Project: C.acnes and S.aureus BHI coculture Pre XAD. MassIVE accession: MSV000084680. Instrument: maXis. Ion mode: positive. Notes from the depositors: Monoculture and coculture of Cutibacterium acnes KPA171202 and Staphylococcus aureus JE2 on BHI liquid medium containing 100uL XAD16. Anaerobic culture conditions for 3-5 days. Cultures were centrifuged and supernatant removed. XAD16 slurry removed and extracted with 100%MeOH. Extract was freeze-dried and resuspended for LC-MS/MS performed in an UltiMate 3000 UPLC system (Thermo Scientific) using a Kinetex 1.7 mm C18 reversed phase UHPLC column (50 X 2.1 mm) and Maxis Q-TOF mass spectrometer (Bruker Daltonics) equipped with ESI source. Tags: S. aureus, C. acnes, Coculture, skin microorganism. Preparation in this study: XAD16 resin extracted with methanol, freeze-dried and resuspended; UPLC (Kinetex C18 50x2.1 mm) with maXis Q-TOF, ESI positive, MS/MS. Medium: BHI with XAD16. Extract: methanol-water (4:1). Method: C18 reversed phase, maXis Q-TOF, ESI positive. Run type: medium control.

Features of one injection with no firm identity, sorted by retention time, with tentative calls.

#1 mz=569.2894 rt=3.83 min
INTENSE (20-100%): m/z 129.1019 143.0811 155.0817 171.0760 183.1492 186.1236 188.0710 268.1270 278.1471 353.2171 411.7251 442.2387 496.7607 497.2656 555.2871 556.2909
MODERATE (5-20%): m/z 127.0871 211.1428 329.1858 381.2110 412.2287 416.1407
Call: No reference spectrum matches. No confident formula. By mass alone: 171.0760 C7H11N2O3+, 155.0817 C7H11N2O2+, 143.0811 C6H11N2O2+, 129.1019 C6H13N2O+.

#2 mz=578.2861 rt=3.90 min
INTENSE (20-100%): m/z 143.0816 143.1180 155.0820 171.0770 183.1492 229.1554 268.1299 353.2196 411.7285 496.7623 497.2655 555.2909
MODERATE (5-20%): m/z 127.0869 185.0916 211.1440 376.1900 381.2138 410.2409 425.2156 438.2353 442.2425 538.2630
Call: Likely formula C24H43N5O9S ([M+H]+, ion C24H44N5O9S+). A better scan would help confirm this.
Peak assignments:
- 127.0869 = C6H11N2O+
- 143.0816 = C6H11N2O2+
- 143.1180 = C7H15N2O+
- 155.0820 = C7H11N2O2+
- 171.0770 = C7H11N2O3+
- 183.1492 = C10H19N2O+
- 185.0916 = C8H13N2O3+
- 211.1440 = C11H19N2O2+
- 268.1299 = C14H20O5+•
- 353.2196 = C19H31NO5+•
- 376.1900 = C16H30N3O5S+
- 381.2138 = C20H31NO6+•
- 410.2409 = C21H34N2O6+•
- 438.2353 = C22H34N2O7+•
- 442.2425 = C22H36NO8+

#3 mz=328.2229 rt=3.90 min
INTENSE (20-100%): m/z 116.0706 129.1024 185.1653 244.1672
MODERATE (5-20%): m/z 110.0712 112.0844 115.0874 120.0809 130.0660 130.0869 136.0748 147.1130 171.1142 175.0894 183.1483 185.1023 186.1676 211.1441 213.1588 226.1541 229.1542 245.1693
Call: Tentatively Ile-Val-Pro, CCC(C)C(N)C(=O)NC(C(=O)N1CCCC1C(=O)O)C(C)C or a related isomer (C16H29N3O4, [M+H]+). Class: Carboxylic acids and derivatives.
Chance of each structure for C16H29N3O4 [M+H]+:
- Val-Leu-Pro, CC(C)CC(NC(=O)C(N)C(C)C)C(=O)N1CCCC1C(=O)O, p=0.11
- Val-Ile-Pro, CCC(C)C(NC(=O)C(N)C(C)C)C(=O)N1CCCC1C(=O)O, p=0.10
- Ile-Val-Pro, CCC(C)C(N)C(=O)NC(C(=O)N1CCCC1C(=O)O)C(C)C, p=0.05
- other, p=0.74
Peak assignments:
- 110.0712 = C5H8N3+
- 116.0706 = C5H10NO2+
- 120.0809 = C8H10N+
- 129.1024 = C6H13N2O+
- 130.0869 = C6H12NO2+
- 136.0748 = C8H10NO+
- 147.1130 = C6H15N2O2+
- 183.1483 = C10H19N2O+
- 185.1653 = C10H21N2O+
- 211.1441 = C11H19N2O2+
- 213.1588 = C11H21N2O2+
- 226.1541 = C11H20N3O2+
- 229.1542 = C11H21N2O3+ (loss of C5H9NO)

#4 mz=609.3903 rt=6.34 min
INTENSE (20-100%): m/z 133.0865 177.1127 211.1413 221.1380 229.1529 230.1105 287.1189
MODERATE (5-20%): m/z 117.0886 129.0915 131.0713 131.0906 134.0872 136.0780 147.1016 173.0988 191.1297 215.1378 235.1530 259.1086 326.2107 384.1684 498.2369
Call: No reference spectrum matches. No confident formula. By mass alone: 147.1016 C7H15O3+.

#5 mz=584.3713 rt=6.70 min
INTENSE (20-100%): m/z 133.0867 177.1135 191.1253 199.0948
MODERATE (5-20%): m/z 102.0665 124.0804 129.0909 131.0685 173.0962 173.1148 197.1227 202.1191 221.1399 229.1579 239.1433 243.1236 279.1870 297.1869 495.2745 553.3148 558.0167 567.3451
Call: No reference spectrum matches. No confident formula. Mass differences fit NH3 to 567.3451. By mass alone: 129.0909 C7H13O2+.

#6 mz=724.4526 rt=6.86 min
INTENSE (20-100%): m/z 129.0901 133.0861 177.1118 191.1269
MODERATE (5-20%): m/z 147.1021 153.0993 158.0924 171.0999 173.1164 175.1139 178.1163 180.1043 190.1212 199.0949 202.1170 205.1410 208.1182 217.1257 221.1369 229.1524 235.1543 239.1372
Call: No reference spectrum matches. No confident formula. By mass alone: 173.1164 C9H17O3+, 158.0924 C6H12N3O2+, 133.0861 C6H13O3+. Commonly read as 133.0861 (polyethylene glycol unit), though other structures fit.

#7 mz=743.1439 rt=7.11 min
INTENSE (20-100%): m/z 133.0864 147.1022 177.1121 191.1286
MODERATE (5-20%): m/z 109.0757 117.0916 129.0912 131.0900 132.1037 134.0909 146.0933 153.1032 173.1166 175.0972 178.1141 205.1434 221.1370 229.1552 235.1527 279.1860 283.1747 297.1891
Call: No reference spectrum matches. No confident formula. By mass alone: 173.1166 C9H17O3+, 129.0912 C7H13O2+, 109.0757 C6H9N2+.

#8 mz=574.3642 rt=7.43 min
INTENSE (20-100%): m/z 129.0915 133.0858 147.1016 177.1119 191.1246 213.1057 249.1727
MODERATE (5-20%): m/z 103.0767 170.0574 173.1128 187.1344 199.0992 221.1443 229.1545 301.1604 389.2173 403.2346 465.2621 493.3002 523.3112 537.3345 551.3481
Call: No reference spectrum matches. No confident formula. By mass alone: 147.1016 C7H15O3+, 133.0858 C6H13O3+. Commonly read as 133.0858 (polyethylene glycol unit), though other structures fit.

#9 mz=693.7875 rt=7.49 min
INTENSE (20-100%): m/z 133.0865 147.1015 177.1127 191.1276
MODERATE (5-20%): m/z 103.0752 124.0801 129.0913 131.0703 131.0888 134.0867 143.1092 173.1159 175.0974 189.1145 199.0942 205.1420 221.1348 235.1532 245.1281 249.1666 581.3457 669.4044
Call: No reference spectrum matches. No confident formula. By mass alone: 147.1015 C7H15O3+, 131.0703 C6H11O3+, 103.0752 C5H11O2+.

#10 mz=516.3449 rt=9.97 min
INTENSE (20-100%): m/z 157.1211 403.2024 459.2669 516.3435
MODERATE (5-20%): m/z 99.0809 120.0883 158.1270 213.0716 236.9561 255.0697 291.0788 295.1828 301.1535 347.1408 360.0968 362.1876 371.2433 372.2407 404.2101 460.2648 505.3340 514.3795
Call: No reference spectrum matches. No confident formula.
